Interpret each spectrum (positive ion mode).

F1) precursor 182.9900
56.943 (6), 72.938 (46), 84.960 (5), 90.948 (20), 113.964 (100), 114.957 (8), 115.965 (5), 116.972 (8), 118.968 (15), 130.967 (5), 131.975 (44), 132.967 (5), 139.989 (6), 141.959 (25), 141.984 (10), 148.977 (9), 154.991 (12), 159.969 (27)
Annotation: Reads as inorganic or metal-containing ion. Estimated probability 0.80. Elutes at 4.7 min.

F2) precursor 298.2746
55.055 (6, C4H7+), 56.050 (11, C3H6N+), 67.055 (8, C5H7+), 69.070 (9, C5H9+), 79.055 (4, C6H7+), 81.070 (11, C6H9+), 82.065 (6, C5H8N+), 83.086 (6, C6H11+), 93.070 (5, C7H9+), 95.086 (10, C7H11+), 97.101 (3), 107.086 (3), 109.102 (6, C8H13+), 121.102 (4), 250.253 (10, C17H32N+ loss of CH4O2), 262.253 (11, C18H32N+ loss of 2 H2O), 280.264 (100, C18H34NO+ loss of H2O), 281.267 (21)
Annotation: A weak lead: SPB 18:2;O2, C18H35NO2, [M+H]+. Estimated probability 0.60. Elutes at 4.7 min.

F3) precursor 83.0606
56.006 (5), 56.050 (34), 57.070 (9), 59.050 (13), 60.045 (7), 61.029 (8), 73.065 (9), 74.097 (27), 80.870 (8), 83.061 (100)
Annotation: Tentatively Fomepizole, Cc1cn[nH]c1 (C4H6N2, [M+H]+). Elutes at 4.7 min.

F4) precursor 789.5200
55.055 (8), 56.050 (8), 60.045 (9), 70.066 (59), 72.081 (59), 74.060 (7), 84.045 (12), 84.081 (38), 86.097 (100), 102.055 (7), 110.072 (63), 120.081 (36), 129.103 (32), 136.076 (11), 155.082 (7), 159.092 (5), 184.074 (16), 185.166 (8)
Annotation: Small ions: 159.092 C10H11N2+, 155.082 C7H11N2O2+, 136.076 C8H10NO+, 129.103 C6H13N2O+, 120.081 C8H10N+, 110.072 C5H8N3+, 102.055 C4H8NO2+, 86.097 C5H12N+, 84.081 C5H10N+, 84.045 C4H6NO+, 74.060 C3H8NO+, 72.081 C4H10N+, 70.066 C4H8N+, 60.045 C2H6NO+, 56.050 C3H6N+, 55.055 C4H7+. Elutes at 4.7 min.

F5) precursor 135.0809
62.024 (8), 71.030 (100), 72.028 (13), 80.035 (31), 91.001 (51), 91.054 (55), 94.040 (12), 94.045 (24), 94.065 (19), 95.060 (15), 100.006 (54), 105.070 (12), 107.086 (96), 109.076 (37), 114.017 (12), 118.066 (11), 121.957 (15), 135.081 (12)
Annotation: Best ion formula, uncertain: C9H11O+. May be an in-source fragment. Some main peaks are unassigned, so the spectrum may be mixed. Elutes at 4.8 min.

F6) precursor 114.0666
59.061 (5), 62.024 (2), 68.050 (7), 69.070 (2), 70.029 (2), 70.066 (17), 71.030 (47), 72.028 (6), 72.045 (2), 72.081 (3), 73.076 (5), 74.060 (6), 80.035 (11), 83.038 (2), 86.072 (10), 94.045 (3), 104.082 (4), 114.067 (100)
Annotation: Best ion formula, uncertain: C4H8N3O+. Elutes at 4.9 min.

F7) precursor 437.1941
57.070 (2, C4H9+), 81.070 (2, C6H9+), 83.086 (1, C6H11+), 95.086 (3, C7H11+), 98.984 (4), 107.086 (2, C8H11+), 109.101 (2, C8H13+), 133.065 (1, C9H9O+), 155.011 (7), 183.042 (14, C10H8NaO2+), 264.269 (6), 265.272 (3), 282.279 (4), 283.283 (2), 303.121 (3, C15H20NaO5+), 313.274 (8), 418.273 (3), 437.194 (100, C24H30NaO6+ (precursor))
Annotation: Best ion formula, uncertain: C24H30NaO6+. Estimated probability 0.69. Elutes at 5.0 min.

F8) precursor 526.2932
62.061 (90, C2H8NO+), 67.055 (39, C5H7+), 79.054 (30, C6H7+), 81.070 (37, C6H9+), 88.039 (69, C3H6NO2+), 91.054 (36, C7H7+), 93.070 (38, C7H9+), 95.086 (36, C7H11+), 98.984 (32, H4O4P+), 105.070 (25, C8H9+), 106.050 (33, C3H8NO3+), 119.086 (26, C9H11+), 131.086 (23, C10H11+), 155.011 (45, C3H8O5P+), 341.305 (100, C21H41O3+), 342.309 (28), 385.274 (84, C25H37O3+), 386.278 (23)
Annotation: Best ion formula, uncertain: C27H45NO7P+. Estimated probability 0.76. Elutes at 5.0 min.

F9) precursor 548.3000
60.081 (8, C3H10N+), 67.055 (5, C5H7+), 81.070 (5, C6H9+), 86.097 (30, C5H12N+), 87.100 (2), 88.040 (4, C3H6NO2+), 93.070 (2), 95.086 (4, C7H11+), 104.107 (95, C5H14NO+), 105.111 (12), 125.000 (9, C2H6O4P+), 184.074 (100, C5H15NO4P+), 185.077 (19), 186.078 (11), 207.999 (7), 213.957 (6), 341.306 (4), 461.265 (6)
Annotation: Ion C26H47NO9P+, likely [M+H]+ of C26H46NO9P; structure open. Class: Glycerophospholipids. Estimated probability 0.83. Elutes at 5.0 min.

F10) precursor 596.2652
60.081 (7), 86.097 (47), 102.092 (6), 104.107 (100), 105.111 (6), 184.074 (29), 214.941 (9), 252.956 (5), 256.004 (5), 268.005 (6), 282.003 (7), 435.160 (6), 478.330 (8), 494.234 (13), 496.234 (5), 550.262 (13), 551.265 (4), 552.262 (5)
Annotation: Losses from the precursor: CH2O2 to 550.262. Small ions: 104.107 C5H14NO+, 102.092 C5H12NO+, 86.097 C5H12N+, 60.081 C3H10N+. Elutes at 5.1 min.

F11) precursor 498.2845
57.070 (20, C4H9+), 71.086 (17, C5H11+), 81.070 (9, C6H9+), 85.101 (10, C6H13+), 86.097 (14, C5H12N+), 88.039 (62, C3H6NO2+), 95.086 (11, C7H11+), 98.984 (9, H4O4P+), 104.107 (54, C5H14NO+), 105.111 (16), 106.050 (30, C3H8NO3+), 109.101 (8, C8H13+), 155.011 (32, C3H8O5P+), 184.074 (59, C5H15NO4P+), 185.077 (19), 313.274 (100, C19H37O3+), 314.277 (23), 393.241 (9, C19H38O6P+)
Annotation: A weak lead: LPS 16:0, C22H44NO9P, [M+H]+. Estimated probability 0.55. Elutes at 5.2 min.

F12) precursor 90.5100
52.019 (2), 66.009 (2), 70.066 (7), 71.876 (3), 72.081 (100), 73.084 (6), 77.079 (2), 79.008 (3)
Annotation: Not annotated. Elutes at 5.2 min.

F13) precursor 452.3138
57.070 (4), 58.066 (3), 69.070 (3), 71.086 (3), 83.086 (4, C6H11+), 84.081 (12, C5H10N+), 98.984 (3), 119.086 (5, C9H11+), 155.011 (9, C3H8O5P+), 280.300 (100, C19H38N+), 281.304 (21), 298.311 (46, C19H40NO+), 299.314 (11), 313.274 (3), 378.277 (5, C19H41NO4P+ loss of C3H6O2), 434.304 (19, C22H45NO5P+ loss of H2O), 435.307 (5), 452.314 (22, C22H47NO6P+ (precursor))
Annotation: A weak lead: LPE O-17:1, C22H46NO6P, [M+H]+. Estimated probability 0.62. Elutes at 5.3 min.

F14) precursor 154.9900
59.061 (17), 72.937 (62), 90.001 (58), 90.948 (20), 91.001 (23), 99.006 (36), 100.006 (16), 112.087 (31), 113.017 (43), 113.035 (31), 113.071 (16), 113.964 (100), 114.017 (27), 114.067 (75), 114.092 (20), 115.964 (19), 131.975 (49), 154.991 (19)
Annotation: Probably not a sample metabolite as such: iron adduct ion, FeC4H7N2O+. This scan alone may not settle the call. Estimated probability 0.90. Elutes at 5.3 min.

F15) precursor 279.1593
57.070 (13, C4H9+), 67.055 (3), 81.070 (2), 91.054 (6, C7H7+), 95.086 (3), 105.070 (5, C8H9+), 117.070 (5, C9H9+), 149.024 (100, C8H5O3+), 150.027 (9), 233.133 (5), 234.136 (3)
Annotation: [M+H]+ of C16H22O4; a weak lead is Dibutyl phthalate, CCCCOC(=O)c1ccccc1C(=O)OCCCC or something close to it. Class: Benzene and substituted derivatives. Estimated probability 0.65. Elutes at 5.3 min.
Chance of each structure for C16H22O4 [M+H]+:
  0.65 Dibutyl phthalate, CCCCOC(=O)c1ccccc1C(=O)OCCCC
  0.08 Diisobutyl phthalate, CC(C)COC(=O)c1ccccc1C(=O)OCC(C)C
  0.27 other

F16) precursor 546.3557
57.070 (2), 71.086 (2), 86.097 (17, C5H12N+), 104.107 (100, C5H14NO+), 105.111 (5), 146.982 (18, C2H5NaO4P+), 341.305 (6, C21H41O3+), 487.280 (26, C23H45NaO7P+ loss of C3H9N), 488.283 (7), 546.355 (6, C26H54NNaO7P+ (precursor))
Annotation: Ion C26H54NNaO7P+, likely [M+Na]+ of C26H54NO7P; structure open. Estimated probability 0.99. Elutes at 5.4 min.

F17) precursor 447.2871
57.070 (6, C4H9+), 67.055 (6, C5H7+), 71.086 (5, C5H11+), 81.070 (8, C6H9+), 83.086 (4), 89.060 (13), 95.086 (11, C7H11+), 98.984 (33, H4O4P+), 109.101 (4, C8H13+), 121.102 (4), 123.117 (4, C9H15+), 133.086 (6), 135.117 (5, C10H15+), 155.011 (83, C3H8O5P+), 183.042 (100, C5H12O5P+), 261.222 (4, C18H29O+), 279.232 (4, C18H31O2+), 293.247 (7, C19H33O2+)
Annotation: Best ion formula, uncertain: C23H44O6P+. Another ion of the same compound would help confirm this. Estimated probability 0.88. Elutes at 5.4 min.

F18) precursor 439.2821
57.070 (22, C4H9+), 71.086 (18, C5H11+), 81.070 (6, C6H9+), 83.086 (7, C6H11+), 85.029 (29, C4H5O2+), 85.101 (12, C6H13+), 89.060 (9, C4H9O2+), 95.086 (10, C7H11+), 98.984 (27, H4O4P+), 109.102 (5, C8H13+), 127.016 (13, C2H8O4P+), 133.087 (6, C6H13O3+), 155.011 (48, C3H8O5P+), 183.042 (100, C5H12O5P+), 283.263 (5, C18H35O2+), 313.274 (57, C19H37O3+), 314.277 (12), 340.321 (7)
Annotation: [M+H]+ of C21H43O7P; a weak lead is CCCCCCCCCCCCCCCC(=O)OCC(O)COP(=O)(O)OCC or something close to it. Class: Glycerophospholipids. Estimated probability 0.63. Elutes at 5.4 min.
Chance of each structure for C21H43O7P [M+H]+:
  0.63 CCCCCCCCCCCCCCCC(=O)OCC(O)COP(=O)(O)OCC
  0.07 CCCCCCCCCCCCCCCC(=O)OCC(O)COP(=O)(OC)OC
  0.30 other

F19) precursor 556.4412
57.070 (27, C4H9+), 69.070 (4), 71.086 (27, C5H11+), 73.065 (7, C4H9O+), 83.086 (4), 85.101 (20, C6H13+), 87.044 (6, C4H7O2+), 89.060 (100, C4H9O2+), 90.063 (4), 91.054 (3), 98.984 (6), 117.091 (6, C6H13O2+), 119.086 (11, C9H11+), 133.086 (51, C6H13O3+), 155.011 (4), 177.113 (16, C8H17O4+), 257.248 (5, C16H33O2+), 539.419 (4)
Annotation: [M+NH4]+ of C28H58O9; probably Octaethylene glycol monododecyl ether, CCCCCCCCCCCCOCCOCCOCCOCCOCCOCCOCCOCCO or a near isomer. Class: Organooxygen compounds. Estimated probability 0.73. Elutes at 5.5 min.
Chance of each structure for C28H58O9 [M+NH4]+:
  0.73 Octaethylene glycol monododecyl ether, CCCCCCCCCCCCOCCOCCOCCOCCOCCOCCOCCOCCO
  0.27 other

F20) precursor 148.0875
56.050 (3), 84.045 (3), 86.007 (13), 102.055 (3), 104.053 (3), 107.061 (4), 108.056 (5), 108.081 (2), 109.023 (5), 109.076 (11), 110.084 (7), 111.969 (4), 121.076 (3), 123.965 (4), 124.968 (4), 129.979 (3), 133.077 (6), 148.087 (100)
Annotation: Best ion formula, uncertain: C8H10N3+. The call may need more than this one scan. Elutes at 5.5 min.

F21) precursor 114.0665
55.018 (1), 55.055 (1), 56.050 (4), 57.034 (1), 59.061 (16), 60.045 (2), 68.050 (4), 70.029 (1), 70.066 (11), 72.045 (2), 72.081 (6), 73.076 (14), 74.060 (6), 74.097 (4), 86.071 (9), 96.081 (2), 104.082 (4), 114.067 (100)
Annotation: Best ion formula, uncertain: C4H8N3O+. Elutes at 5.5 min.

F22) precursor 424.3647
57.070 (24, C4H9+), 60.081 (12), 69.070 (6, C5H9+), 71.086 (24, C5H11+), 81.070 (5, C6H9+), 83.086 (5, C6H11+), 85.029 (97, C4H5O2+), 85.101 (23, C6H13+), 89.060 (100), 95.086 (8, C7H11+), 97.101 (7, C7H13+), 107.070 (5, C4H11O3+), 133.086 (51), 169.026 (5), 177.112 (10), 195.124 (5, C8H19O5+), 239.149 (13, C10H23O6+), 407.337 (18, C22H47O6+ loss of NH3)
Annotation: [M+NH4]+ of C22H46O6; a weak lead is Laureth-5, CCCCCCCCCCCCOCCOCCOCCOCCOCCO or something close to it. Class: Organooxygen compounds. Estimated probability 0.68. Elutes at 5.5 min.
Chance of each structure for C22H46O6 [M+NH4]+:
  0.68 Laureth-5, CCCCCCCCCCCCOCCOCCOCCOCCOCCO
  0.32 other

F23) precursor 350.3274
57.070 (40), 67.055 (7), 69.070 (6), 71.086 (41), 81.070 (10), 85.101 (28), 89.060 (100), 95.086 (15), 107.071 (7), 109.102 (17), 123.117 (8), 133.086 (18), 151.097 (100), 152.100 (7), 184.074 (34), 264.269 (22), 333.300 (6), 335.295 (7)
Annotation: Small ions: 133.086 C6H13O3+, 123.117 C9H15+, 109.102 C8H13+, 107.071 C4H11O3+, 95.086 C7H11+, 89.060 C4H9O2+, 85.101 C6H13+, 81.070 C6H9+, 71.086 C5H11+, 69.070 C5H9+, 67.055 C5H7+, 57.070 C4H9+. Elutes at 5.5 min.

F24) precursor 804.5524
57.070 (3), 60.081 (3), 67.055 (3), 71.073 (2), 71.086 (2), 81.070 (4), 86.097 (37, C5H12N+), 91.054 (3), 95.086 (4), 119.086 (2), 125.000 (6), 146.982 (43, C2H5NaO4P+), 184.074 (100), 313.274 (2), 621.486 (7), 622.489 (3)
Annotation: Best ion formula, uncertain: C44H80NNaO8P+. Class: Glycerophospholipids. Estimated probability 0.88. Elutes at 5.6 min.

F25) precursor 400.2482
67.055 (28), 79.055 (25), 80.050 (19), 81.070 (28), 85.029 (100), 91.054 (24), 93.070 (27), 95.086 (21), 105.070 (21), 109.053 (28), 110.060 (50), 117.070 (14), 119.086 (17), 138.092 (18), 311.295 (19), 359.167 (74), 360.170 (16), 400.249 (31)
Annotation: Small ions: 138.092 C8H12NO+, 119.086 C9H11+, 117.070 C9H9+, 110.060 C6H8NO+, 105.070 C8H9+, 95.086 C7H11+, 93.070 C7H9+, 91.054 C7H7+, 85.029 C4H5O2+, 81.070 C6H9+, 80.050 C5H6N+, 79.055 C6H7+, 67.055 C5H7+. Elutes at 5.6 min.

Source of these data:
Organism: Mus musculus
Instrument: Q Exactive
Study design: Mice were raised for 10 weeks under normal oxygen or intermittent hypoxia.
Material: pulmonary artery
Dataset: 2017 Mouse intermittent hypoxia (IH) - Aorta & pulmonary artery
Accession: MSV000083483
